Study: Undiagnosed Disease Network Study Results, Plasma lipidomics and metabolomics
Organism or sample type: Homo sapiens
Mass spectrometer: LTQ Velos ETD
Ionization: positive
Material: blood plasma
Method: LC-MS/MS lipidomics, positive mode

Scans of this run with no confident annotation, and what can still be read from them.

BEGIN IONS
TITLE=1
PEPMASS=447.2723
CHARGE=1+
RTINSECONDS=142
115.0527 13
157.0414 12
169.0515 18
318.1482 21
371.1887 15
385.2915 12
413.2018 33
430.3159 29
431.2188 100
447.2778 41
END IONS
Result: No annotation.

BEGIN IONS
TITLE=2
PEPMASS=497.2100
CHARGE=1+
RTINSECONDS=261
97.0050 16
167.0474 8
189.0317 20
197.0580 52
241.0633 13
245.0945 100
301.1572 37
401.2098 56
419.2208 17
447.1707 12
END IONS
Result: Ion formula probably C21H39O9P2+. Confidence 0.51.
Peak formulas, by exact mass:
97.0050: CH6O3P+
167.0474: C5H12O4P+
189.0317: C7H10O4P+
197.0580: C6H14O5P+
241.0633: C11H14O4P+
245.0945: C11H18O4P+
301.1572: C15H26O4P+ (loss of C6H13O5P)
401.2098: C20H34O6P+ (loss of CH5O3P)
447.1707: C20H33O7P2+ (loss of CH6O2)

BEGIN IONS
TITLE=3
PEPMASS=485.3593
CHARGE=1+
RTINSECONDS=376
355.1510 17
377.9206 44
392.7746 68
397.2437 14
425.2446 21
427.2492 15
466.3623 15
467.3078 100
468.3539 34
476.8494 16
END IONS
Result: Ion formula C26H49N2O6+; adduct and structure open. This ion alone may not settle the call. Much of the strong signal is not assigned to this ion.

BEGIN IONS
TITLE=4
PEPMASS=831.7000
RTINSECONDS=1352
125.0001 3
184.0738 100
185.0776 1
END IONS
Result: Likely formula C47H95N2O7P ([M+H]+, ion C47H96N2O7P+). Confidence 0.85.
Peak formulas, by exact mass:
184.0738: C5H15NO4P+

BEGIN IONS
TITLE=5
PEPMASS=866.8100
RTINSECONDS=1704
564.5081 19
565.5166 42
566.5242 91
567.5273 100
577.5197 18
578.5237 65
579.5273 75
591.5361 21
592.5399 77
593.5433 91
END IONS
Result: Ion formula probably C54H106NO6+. The selected precursor is its M+2 isotope peak.

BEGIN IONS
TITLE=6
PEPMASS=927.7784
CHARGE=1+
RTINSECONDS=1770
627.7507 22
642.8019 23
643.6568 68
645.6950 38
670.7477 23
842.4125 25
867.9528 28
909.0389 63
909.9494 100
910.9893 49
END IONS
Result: Ion formula probably C57H108KO6+. This ion alone may not settle the call.
